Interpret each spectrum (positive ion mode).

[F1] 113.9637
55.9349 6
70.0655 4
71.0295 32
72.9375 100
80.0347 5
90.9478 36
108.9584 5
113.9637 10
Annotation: Reads as iron adduct ion (FeC2H4NO+). Elutes at 0.2 min.

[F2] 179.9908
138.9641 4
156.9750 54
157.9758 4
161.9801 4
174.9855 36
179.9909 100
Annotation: Likely inorganic or metal-containing ion. Elutes at 0.2 min.

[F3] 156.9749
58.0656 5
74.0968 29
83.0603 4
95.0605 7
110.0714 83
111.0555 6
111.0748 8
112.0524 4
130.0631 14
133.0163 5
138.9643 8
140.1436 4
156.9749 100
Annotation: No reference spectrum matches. No confident formula. Elutes at 0.2 min.

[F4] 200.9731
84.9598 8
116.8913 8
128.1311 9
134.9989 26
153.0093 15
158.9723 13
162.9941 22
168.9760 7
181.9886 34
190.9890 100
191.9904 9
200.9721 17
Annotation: Reads as magnesium adduct ion (MgC8H3NO2S+). Elutes at 0.2 min.

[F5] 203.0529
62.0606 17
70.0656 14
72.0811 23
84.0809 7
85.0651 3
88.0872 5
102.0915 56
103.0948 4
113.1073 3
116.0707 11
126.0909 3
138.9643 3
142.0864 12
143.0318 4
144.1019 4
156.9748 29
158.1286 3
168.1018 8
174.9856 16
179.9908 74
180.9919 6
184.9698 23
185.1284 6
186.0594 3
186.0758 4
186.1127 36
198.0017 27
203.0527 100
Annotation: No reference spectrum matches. No confident formula. Elutes at 0.3 min.

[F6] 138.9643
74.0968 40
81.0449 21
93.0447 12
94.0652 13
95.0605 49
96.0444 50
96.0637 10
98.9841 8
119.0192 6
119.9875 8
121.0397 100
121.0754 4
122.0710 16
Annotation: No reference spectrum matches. No confident formula. Elutes at 0.3 min.

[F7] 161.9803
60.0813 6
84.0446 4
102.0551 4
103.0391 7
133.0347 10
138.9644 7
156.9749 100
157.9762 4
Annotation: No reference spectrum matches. No confident formula. Elutes at 0.3 min.

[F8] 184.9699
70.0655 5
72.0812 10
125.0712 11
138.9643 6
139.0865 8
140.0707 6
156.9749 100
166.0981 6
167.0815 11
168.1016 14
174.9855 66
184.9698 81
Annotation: Likely inorganic or metal-containing ion. A better scan would help confirm this. Elutes at 0.3 min.

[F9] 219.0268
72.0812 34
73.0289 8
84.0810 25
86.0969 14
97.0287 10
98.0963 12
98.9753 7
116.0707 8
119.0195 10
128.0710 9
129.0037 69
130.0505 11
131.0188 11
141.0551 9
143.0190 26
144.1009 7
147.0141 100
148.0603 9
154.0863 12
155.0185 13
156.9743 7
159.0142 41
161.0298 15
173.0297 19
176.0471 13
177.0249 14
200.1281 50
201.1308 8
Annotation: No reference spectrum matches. No confident formula. Low-mass fragments fit 130.0505 C5H8NO3+, 97.0287 C5H5O2+, 73.0289 C3H5O2+. Elutes at 0.3 min.

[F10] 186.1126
70.0655 9 C4H8N+
72.0811 5 C4H10N+
84.0810 11 C5H10N+
94.0652 2 C6H8N+
109.0758 2
112.8958 10
114.0915 2 C6H12NO+
116.0707 13 C5H10NO2+
122.0596 3 C7H8NO+
124.0759 2 C7H10NO+
125.0710 4
126.0553 2 C6H8NO2+
126.0914 7 C7H12NO+
138.0548 4 C7H8NO2+
139.0871 6
140.0708 6 C7H10NO2+
140.1069 7 C8H14NO+
142.0863 3 C7H12NO2+
151.0866 3
157.9758 4
158.9719 4
168.0651 3
168.1017 13 C9H14NO2+
168.1137 2
169.0960 6
175.9859 4
176.9821 3
186.1121 100 C9H16NO3+ precursor
Annotation: Ion C9H16NO3+, likely [M+H]+ of C9H15NO3; structure open. Elutes at 0.3 min.

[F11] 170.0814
108.0445 10 C6H6NO+
126.0552 9 C6H8NO2+
134.0602 25 C8H8NO+
152.0708 100 C8H10NO2+
153.0749 5
153.1022 5
170.0812 48 C8H12NO3+ precursor
Annotation: Likely pyridoxine, Cc1ncc(CO)c(CO)c1O (C8H11NO3, [M+H]+). Class: Pyridines and derivatives. Elutes at 0.3 min.
Candidates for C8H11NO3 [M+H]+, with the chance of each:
pyridoxine, Cc1ncc(CO)c(CO)c1O: 0.80
other: 0.20

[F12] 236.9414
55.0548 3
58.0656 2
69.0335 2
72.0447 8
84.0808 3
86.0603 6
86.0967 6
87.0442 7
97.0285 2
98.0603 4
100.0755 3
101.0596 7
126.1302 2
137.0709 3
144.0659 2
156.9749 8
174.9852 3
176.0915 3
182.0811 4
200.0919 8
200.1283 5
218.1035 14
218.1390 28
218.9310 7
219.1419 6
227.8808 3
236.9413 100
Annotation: Likely inorganic or metal-containing ion. A better scan would help confirm this. Elutes at 0.3 min.

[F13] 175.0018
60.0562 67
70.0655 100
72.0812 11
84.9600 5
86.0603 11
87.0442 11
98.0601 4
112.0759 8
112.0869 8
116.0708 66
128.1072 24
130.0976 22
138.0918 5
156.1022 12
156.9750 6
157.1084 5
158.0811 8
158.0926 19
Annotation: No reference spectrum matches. No confident formula. Elutes at 0.3 min.

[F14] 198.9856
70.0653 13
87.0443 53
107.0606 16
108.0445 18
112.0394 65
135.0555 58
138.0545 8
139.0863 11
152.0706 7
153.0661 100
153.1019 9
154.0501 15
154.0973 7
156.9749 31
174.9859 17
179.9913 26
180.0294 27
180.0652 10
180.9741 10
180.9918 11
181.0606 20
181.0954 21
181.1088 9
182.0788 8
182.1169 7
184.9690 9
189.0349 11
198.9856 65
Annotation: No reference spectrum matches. No confident formula. Losses from the precursor: C2H2O to 156.9749. Elutes at 0.3 min.

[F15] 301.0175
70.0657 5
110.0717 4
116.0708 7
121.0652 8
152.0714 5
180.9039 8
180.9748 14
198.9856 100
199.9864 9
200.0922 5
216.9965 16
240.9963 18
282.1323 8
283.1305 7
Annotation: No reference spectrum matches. No confident formula. Losses from the precursor: C2H4O2 to 240.9963. Low-mass fragments fit 70.0657 C4H8N+. Elutes at 0.4 min.

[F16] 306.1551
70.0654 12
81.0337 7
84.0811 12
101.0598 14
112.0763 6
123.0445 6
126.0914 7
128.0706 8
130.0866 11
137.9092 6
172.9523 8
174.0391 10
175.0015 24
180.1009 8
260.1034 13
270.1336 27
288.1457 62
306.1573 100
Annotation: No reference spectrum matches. No confident formula. Losses from the precursor: H2O to 288.1457, 2 H2O to 270.1336, C6H12O6 to 126.0914. Low-mass fragments fit 130.0866 C6H12NO2+, 128.0706 C6H10NO2+, 126.0914 C7H12NO+, 112.0763 C6H10NO+, 101.0598 C5H9O2+, 84.0811 C5H10N+, 81.0337 C5H5O+, 70.0654 C4H8N+. Often a marker: 84.0811 (lysine or pipecolate immonium), 70.0654 (proline immonium); isomers are possible. Elutes at 0.4 min.

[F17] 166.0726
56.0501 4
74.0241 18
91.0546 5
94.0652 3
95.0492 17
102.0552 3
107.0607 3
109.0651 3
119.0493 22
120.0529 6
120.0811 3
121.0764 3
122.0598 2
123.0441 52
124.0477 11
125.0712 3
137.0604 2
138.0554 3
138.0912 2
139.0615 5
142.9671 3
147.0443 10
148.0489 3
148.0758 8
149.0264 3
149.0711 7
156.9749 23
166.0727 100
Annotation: Ion formula probably C6H8N5O+. This spectrum alone may not be enough to confirm it. Elutes at 0.4 min.

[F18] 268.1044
136.0620 100 C5H6N5+ protonated adenine
150.0553 59 C8H8NO2+
151.0587 11
268.1008 10
Annotation: Likely Adenosine, Nc1ncnc2c1ncn2C1OC(CO)C(O)C1O (C10H13N5O4, [M+H]+). Class: Purine nucleosides. Elutes at 0.4 min.
Candidates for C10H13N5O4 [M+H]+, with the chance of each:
Adenosine, Nc1ncnc2c1ncn2C1OC(CO)C(O)C1O: 0.76
other: 0.24

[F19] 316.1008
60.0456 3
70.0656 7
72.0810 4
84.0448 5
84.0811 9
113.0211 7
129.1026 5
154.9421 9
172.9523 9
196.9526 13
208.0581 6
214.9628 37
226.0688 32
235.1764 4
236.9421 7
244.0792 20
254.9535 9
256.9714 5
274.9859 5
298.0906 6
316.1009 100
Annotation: The ion is C11H19NNaO8+. Elutes at 0.4 min.

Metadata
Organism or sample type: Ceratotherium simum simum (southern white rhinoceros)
Mass spectrometer: Q Exactive
Study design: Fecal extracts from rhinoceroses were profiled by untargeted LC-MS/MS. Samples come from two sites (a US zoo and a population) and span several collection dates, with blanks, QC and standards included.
This injection: health: healthy; extract: methanol-water (1:1); sex: female; method: C18 reverse phase, positive ESI, Q Exactive; setting: zoo; latitude and longitude as deposited: 32.88 N, 117.23 W; material: feces
Dataset: SD Zoo - Rhino fecal samples 2019
